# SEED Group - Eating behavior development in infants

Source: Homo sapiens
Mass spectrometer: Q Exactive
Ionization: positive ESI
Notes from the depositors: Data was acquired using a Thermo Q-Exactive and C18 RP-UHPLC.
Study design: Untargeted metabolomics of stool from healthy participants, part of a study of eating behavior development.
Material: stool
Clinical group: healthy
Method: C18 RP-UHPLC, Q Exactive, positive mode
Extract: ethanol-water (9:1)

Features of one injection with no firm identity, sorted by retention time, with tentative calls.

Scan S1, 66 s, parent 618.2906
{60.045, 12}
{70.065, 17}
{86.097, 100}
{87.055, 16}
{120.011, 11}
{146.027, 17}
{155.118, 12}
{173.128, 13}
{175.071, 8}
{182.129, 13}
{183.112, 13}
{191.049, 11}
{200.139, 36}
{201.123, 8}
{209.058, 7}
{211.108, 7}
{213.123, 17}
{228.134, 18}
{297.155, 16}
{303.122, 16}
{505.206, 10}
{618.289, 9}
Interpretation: Fragments with one fitting formula: 155.118 C8H15N2O+, 87.055 C3H7N2O+, 86.097 C5H12N+, 70.065 C4H8N+, 60.045 C2H6NO+. No confident formula. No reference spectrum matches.

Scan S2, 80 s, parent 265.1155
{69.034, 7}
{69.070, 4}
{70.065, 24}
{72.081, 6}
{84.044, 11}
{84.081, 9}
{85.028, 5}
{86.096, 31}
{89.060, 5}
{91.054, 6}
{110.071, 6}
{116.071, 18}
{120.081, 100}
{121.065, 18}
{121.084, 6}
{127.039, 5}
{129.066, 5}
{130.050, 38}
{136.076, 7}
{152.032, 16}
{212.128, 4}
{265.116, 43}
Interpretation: Best ion formula, uncertain: C11H18N2NaO4+. Another ion of the same compound would help confirm this.
Assigned peaks: 69.034 C4H5O+ (loss of C7H13N2NaO3); 69.070 C5H9+ (loss of C6H9N2NaO4); 70.065 C4H8N+ (loss of C7H10NNaO4); 72.081 C4H10N+ (loss of C7H8NNaO4); 84.044 C4H6NO+ (loss of C7H12NNaO3); 84.081 C5H10N+ (loss of C6H8NNaO4); 85.028 C4H5O2+ (loss of C7H13N2NaO2); 86.096 C5H12N+ (loss of C6H6NNaO4); 89.060 C4H9O2+ (loss of C7H9N2NaO2); 91.054 C7H7+ (loss of C4H11N2NaO4); 116.071 C5H10NO2+ (loss of C6H8NNaO2); 120.081 C8H10N+ (loss of C3H8NNaO4); 121.065 C8H9O+ (loss of C3H9N2NaO3); 127.039 C6H7O3+ (loss of C5H11N2NaO); 129.066 C5H9N2O2+ (loss of C6H9NaO2); 130.050 C5H8NO3+ (loss of C6H10NNaO); 136.076 C8H10NO+ (loss of C3H8NNaO3); 152.032 C5H7NNaO3+ (loss of C6H11NO); 212.128 C11H18NO3+ (loss of NNaO); 265.116 precursor

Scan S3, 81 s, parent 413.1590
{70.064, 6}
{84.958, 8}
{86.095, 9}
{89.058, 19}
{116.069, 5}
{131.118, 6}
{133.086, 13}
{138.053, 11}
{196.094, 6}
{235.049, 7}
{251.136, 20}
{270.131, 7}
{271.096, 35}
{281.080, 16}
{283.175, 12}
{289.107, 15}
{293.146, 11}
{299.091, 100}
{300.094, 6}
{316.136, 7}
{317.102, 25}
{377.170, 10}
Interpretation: Best ion formula, uncertain: C23H25O7+.
Assigned peaks: 271.096 C16H15O4+ (loss of C7H10O3); 281.080 C17H13O4+ (loss of C6H12O3); 289.107 C16H17O5+ (loss of C7H8O2); 299.091 C17H15O5+ (loss of C6H10O2); 317.102 C17H17O6+ (loss of C6H8O)

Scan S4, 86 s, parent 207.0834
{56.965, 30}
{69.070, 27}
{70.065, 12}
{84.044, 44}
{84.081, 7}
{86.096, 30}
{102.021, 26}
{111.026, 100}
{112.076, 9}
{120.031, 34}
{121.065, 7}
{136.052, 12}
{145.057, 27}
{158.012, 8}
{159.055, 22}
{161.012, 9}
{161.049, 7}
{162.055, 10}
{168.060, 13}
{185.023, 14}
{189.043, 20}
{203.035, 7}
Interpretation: Fragments with one fitting formula: 86.096 C5H12N+, 84.081 C5H10N+, 84.044 C4H6NO+, 69.070 C5H9+. No confident formula. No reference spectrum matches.

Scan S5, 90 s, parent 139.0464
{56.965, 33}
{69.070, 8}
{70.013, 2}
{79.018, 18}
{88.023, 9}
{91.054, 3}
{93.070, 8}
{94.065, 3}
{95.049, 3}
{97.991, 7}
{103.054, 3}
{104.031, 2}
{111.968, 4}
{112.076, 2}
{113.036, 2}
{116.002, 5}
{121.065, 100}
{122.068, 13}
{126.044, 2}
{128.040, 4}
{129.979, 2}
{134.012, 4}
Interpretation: Fragments with one fitting formula: 93.070 C7H9+. No confident formula. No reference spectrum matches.

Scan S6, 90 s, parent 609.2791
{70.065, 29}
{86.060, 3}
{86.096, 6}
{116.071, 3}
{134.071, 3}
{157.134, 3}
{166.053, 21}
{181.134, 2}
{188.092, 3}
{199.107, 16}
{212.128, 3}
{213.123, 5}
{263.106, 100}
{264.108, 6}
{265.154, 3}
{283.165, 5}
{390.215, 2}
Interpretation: Fragments with one fitting formula: 86.096 C5H12N+, 70.065 C4H8N+. No confident formula. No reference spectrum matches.

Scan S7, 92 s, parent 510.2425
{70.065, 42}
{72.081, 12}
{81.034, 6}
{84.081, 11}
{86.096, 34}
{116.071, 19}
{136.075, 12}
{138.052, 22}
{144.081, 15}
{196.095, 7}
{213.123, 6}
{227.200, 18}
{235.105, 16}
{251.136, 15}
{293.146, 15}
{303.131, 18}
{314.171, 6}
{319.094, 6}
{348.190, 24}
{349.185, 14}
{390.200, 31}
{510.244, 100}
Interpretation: Ion C22H37N3NaO9+, likely [M+Na]+ of C22H37N3O9; structure open. Another ion of the same compound would help confirm this.
Assigned peaks: 70.065 C4H8N+; 72.081 C4H10N+; 81.034 C5H5O+; 84.081 C5H10N+; 86.096 C5H12N+; 116.071 C5H10NO2+; 136.075 C8H10NO+; 138.052 C5H9NNaO2+; 144.081 C10H10N+; 196.095 C8H15NNaO3+; 213.123 C10H17N2O3+; 227.200 C14H27O2+; 235.105 C10H16N2NaO3+; 251.136 C11H20N2NaO3+; 293.146 C13H22N2NaO4+; 303.131 C14H20N2NaO4+; 314.171 C14H24N3O5+ (loss of C8H13NaO4); 348.190 C16H27N3NaO4+ (loss of C6H10O5); 349.185 C16H29O8+ (loss of C6H8N3NaO); 390.200 C18H29N3NaO5+ (loss of C4H8O4); 510.244 precursor

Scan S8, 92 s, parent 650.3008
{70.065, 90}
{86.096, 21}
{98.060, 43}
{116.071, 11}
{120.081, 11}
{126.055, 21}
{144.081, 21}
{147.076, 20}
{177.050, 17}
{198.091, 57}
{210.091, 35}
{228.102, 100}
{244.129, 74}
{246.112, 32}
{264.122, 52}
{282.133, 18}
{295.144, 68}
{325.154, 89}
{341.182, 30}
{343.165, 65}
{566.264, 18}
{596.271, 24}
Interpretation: Losses from the precursor: 3 H2O to 596.271. Fragments with one fitting formula: 147.076 C5H11N2O3+, 144.081 C10H10N+, 120.081 C8H10N+, 116.071 C5H10NO2+, 98.060 C5H8NO+, 86.096 C5H12N+, 70.065 C4H8N+. No confident formula. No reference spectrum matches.

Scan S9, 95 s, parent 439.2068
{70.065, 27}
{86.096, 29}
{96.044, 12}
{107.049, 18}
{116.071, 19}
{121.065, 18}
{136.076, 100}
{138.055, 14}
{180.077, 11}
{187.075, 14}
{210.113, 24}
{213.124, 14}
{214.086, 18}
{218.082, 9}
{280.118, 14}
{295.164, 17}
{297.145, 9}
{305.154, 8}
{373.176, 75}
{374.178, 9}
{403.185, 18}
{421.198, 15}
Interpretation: Losses from the precursor: 2 H2O to 403.185. Ranked ion formulas (unconfirmed): C21H31N2O8+ (93% of fragment height). The first would be C21H30N2O8 as [M+H]+. Assuming C21H31N2O8+: fragment formulas: 421.198 C21H29N2O7+, 403.185 C21H27N2O6+, 373.176 C20H25N2O5+, 297.145 C14H21N2O5+, 295.164 C15H23N2O4+, 280.118 C14H18NO5+, 218.082 C12H12NO3+, 214.086 C13H12NO2+, 213.124 C10H17N2O3+, 210.113 C11H16NO3+, 187.075 C12H11O2+, 138.055 C7H8NO2+, 136.076 C8H10NO+, 121.065 C8H9O+, 116.071 C5H10NO2+, 107.049 C7H7O+, 96.044 C5H6NO+, 86.096 C5H12N+, 70.065 C4H8N+. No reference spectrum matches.

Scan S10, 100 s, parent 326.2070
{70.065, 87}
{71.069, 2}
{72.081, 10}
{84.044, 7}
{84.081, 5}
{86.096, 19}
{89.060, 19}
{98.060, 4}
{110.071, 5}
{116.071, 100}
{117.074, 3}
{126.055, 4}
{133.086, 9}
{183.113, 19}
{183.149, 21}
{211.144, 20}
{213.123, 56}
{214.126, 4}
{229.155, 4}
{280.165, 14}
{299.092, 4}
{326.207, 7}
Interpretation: [M+H]+ of C16H27N3O4; a weak lead is Ile-Pro-Pro, CCC(C)C(N)C(=O)N1CCCC1C(=O)N1CCCC1C(=O)O or something close to it. Class: Polypeptides.
Candidates for C16H27N3O4 [M+H]+, with the chance of each: Ile-Pro-Pro, CCC(C)C(N)C(=O)N1CCCC1C(=O)N1CCCC1C(=O)O (0.54); Leu-Pro-Pro, CC(C)CC(N)C(=O)N1CCCC1C(=O)N1CCCC1C(=O)O (0.13); other (0.33)
Assigned peaks: 70.065 C4H8N+; 72.081 C4H10N+; 84.044 C4H6NO+; 84.081 C5H10N+; 86.096 C5H12N+; 98.060 C5H8NO+; 110.071 C5H8N3+; 116.071 C5H10NO2+; 183.113 C9H15N2O2+ (loss of C7H13NO2); 183.149 C10H19N2O+ (loss of C6H9NO3); 211.144 C11H19N2O2+ (loss of C5H9NO2); 213.123 C10H17N2O3+ (loss of C6H11NO); 229.155 C11H21N2O3+ (loss of C5H7NO); 280.165 C14H22N3O3+ (loss of C2H6O); 326.207 precursor

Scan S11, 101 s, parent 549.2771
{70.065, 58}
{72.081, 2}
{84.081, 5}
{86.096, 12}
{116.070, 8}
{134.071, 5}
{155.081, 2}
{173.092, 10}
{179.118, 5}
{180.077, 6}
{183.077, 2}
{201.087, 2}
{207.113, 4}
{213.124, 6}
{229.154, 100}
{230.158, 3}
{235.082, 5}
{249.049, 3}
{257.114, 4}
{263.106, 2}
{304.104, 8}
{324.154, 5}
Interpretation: Fragments with one fitting formula: 173.092 C7H13N2O3+, 116.070 C5H10NO2+, 86.096 C5H12N+, 70.065 C4H8N+. Ranked ion formulas (unconfirmed): C26H42N2NaO9+ (93% of fragment height); C23H41N4O11+ (97% of fragment height). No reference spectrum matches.

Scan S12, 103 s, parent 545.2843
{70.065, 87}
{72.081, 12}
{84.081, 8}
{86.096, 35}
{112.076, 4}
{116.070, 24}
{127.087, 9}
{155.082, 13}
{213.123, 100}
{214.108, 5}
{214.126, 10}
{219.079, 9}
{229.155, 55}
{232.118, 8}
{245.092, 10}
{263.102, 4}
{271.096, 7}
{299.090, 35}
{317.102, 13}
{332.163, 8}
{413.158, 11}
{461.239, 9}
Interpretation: Fragments with one fitting formula: 127.087 C6H11N2O+, 116.070 C5H10NO2+, 86.096 C5H12N+, 84.081 C5H10N+, 72.081 C4H10N+, 70.065 C4H8N+. Ranked ion formulas (unconfirmed): C29H41N2O8+ (93% of fragment height). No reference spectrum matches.

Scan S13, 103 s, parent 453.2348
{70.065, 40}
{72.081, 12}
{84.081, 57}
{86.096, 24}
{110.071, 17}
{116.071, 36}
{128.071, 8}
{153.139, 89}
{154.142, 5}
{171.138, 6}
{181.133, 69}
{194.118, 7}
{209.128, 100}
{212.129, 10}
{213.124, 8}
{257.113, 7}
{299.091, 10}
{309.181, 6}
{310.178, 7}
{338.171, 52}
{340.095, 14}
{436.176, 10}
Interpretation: Ion C21H33N4O7+, likely [M+H]+ of C21H32N4O7; structure open. Class: Polypeptides.
Assigned peaks: 70.065 C4H8N+; 72.081 C4H10N+; 84.081 C5H10N+; 86.096 C5H12N+; 110.071 C5H8N3+; 116.071 C5H10NO2+; 128.071 C6H10NO2+; 153.139 C9H17N2+; 171.138 C10H19O2+; 181.133 C10H17N2O+; 194.118 C11H16NO2+; 209.128 C11H17N2O2+; 213.124 C10H17N2O3+; 257.113 C11H17N2O5+ (loss of C10H16N2O2); 309.181 C16H25N2O4+ (loss of C5H8N2O3); 338.171 C16H24N3O5+ (loss of C5H9NO2)

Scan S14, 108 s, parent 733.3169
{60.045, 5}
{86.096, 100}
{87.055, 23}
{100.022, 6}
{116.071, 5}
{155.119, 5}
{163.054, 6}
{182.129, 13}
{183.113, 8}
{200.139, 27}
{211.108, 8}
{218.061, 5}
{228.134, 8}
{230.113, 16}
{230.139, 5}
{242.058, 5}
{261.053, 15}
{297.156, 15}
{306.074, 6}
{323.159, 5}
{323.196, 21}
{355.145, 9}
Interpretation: Fragments with one fitting formula: 87.055 C3H7N2O+, 86.096 C5H12N+. No confident formula. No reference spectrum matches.

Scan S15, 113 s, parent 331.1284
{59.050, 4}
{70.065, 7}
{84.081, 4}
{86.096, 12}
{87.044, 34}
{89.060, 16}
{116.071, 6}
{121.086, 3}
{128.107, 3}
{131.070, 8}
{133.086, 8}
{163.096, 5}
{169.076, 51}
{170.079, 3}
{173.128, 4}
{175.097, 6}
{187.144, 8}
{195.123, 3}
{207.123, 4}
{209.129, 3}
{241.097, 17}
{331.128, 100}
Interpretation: Best ion formula, uncertain: C17H19N2O5+.
Assigned peaks: 59.050 C3H7O+; 70.065 C4H8N+; 84.081 C5H10N+; 86.096 C5H12N+; 87.044 C4H7O2+; 116.071 C5H10NO2+; 121.086 C5H13O3+; 128.107 C7H14NO+; 131.070 C6H11O3+; 169.076 C11H9N2+ (loss of C6H10O5); 241.097 C14H13N2O2+ (loss of C3H6O3); 331.128 precursor

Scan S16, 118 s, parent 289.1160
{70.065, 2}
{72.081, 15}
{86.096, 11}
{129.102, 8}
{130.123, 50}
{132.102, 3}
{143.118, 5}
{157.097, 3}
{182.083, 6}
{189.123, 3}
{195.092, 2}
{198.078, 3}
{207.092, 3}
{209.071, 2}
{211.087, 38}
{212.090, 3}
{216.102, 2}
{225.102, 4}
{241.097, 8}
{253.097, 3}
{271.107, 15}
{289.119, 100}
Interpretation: Fragments with one fitting formula: 157.097 C7H13N2O2+, 143.118 C7H15N2O+, 130.123 C7H16NO+, 129.102 C6H13N2O+, 86.096 C5H12N+, 72.081 C4H10N+. Ranked ion formulas (unconfirmed): C13H18N2NaO4+ (77% of fragment height). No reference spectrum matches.

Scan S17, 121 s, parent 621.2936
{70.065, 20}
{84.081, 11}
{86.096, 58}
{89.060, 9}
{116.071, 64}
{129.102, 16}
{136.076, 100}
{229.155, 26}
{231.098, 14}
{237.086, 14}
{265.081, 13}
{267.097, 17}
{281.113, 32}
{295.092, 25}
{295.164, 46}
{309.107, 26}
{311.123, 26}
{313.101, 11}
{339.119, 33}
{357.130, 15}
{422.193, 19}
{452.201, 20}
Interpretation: Fragments with one fitting formula: 136.076 C8H10NO+, 129.102 C6H13N2O+, 116.071 C5H10NO2+, 89.060 C4H9O2+, 86.096 C5H12N+, 84.081 C5H10N+, 70.065 C4H8N+. Ranked ion formulas (unconfirmed): C36H40F3N2O4+ (100% of fragment height). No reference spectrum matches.

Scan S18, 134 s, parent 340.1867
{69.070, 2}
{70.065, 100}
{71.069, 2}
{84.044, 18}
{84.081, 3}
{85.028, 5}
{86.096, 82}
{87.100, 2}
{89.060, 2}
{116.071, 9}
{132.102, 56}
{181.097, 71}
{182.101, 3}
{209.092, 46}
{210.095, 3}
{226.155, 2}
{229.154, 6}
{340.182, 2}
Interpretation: [M+H]+ of C16H25N3O5; a weak lead is CCC(C)C(NC(=O)C1CCC(=O)N1)C(=O)N1CCCC1C(=O)O or something close to it.
Candidates for C16H25N3O5 [M+H]+, with the chance of each: CCC(C)C(NC(=O)C1CCC(=O)N1)C(=O)N1CCCC1C(=O)O (0.06); CC(C)CC(NC(=O)C1CCCN1C(=O)C1CCC(=O)N1)C(=O)O (in silico) (0.03); CCC(C)C(NC(=O)C1CCCN1C(=O)C1CCC(=O)N1)C(=O)O (in silico) (0.03); other (0.88)
Assigned peaks: 70.065 C4H8N+; 84.044 C4H6NO+; 85.028 C4H5O2+; 86.096 C5H12N+; 116.071 C5H10NO2+; 132.102 C6H14NO2+; 181.097 C9H13N2O2+ (loss of C7H13NO3); 209.092 C10H13N2O3+ (loss of C6H13NO2); 229.154 C11H21N2O3+ (loss of C5H5NO2)

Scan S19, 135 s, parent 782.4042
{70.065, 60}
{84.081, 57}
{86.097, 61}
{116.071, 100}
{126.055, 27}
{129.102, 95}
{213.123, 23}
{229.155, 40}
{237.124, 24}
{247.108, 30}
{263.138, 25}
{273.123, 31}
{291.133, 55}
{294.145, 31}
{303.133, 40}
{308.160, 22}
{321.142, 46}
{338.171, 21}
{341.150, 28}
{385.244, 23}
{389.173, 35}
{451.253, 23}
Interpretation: Fragments with one fitting formula: 129.102 C6H13N2O+, 126.055 C6H8NO2+, 116.071 C5H10NO2+, 86.097 C5H12N+, 84.081 C5H10N+, 70.065 C4H8N+. No confident formula. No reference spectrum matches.

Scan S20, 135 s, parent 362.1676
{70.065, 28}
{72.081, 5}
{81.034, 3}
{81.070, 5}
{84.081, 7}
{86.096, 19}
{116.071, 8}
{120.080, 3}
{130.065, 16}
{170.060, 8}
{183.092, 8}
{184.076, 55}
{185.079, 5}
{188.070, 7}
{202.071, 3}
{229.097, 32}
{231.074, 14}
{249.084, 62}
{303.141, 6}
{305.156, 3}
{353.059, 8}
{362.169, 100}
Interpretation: Fragments with one fitting formula: 130.065 C9H8N+, 120.080 C8H10N+, 116.071 C5H10NO2+, 86.096 C5H12N+, 84.081 C5H10N+, 81.070 C6H9+, 81.034 C5H5O+, 72.081 C4H10N+, 70.065 C4H8N+. No confident formula. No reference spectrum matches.

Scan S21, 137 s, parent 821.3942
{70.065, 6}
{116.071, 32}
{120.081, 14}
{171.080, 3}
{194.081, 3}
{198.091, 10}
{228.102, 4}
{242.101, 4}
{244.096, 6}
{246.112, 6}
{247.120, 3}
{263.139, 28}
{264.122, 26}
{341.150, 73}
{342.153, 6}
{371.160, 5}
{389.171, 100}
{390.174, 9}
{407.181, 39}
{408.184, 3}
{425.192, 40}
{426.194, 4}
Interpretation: Fragments with one fitting formula: 120.081 C8H10N+, 116.071 C5H10NO2+, 70.065 C4H8N+. No confident formula. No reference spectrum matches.

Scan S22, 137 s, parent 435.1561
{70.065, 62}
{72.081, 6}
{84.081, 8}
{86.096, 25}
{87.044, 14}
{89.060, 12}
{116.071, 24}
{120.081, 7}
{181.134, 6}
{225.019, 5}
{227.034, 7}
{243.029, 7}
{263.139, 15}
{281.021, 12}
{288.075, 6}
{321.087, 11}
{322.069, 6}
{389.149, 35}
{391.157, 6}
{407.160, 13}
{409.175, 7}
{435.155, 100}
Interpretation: Losses from the precursor: CO to 407.160. Fragments with one fitting formula: 120.081 C8H10N+, 116.071 C5H10NO2+, 89.060 C4H9O2+, 87.044 C4H7O2+, 86.096 C5H12N+, 84.081 C5H10N+, 72.081 C4H10N+, 70.065 C4H8N+. Ranked ion formulas (unconfirmed): C24H23N2O6+ (88% of fragment height). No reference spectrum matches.
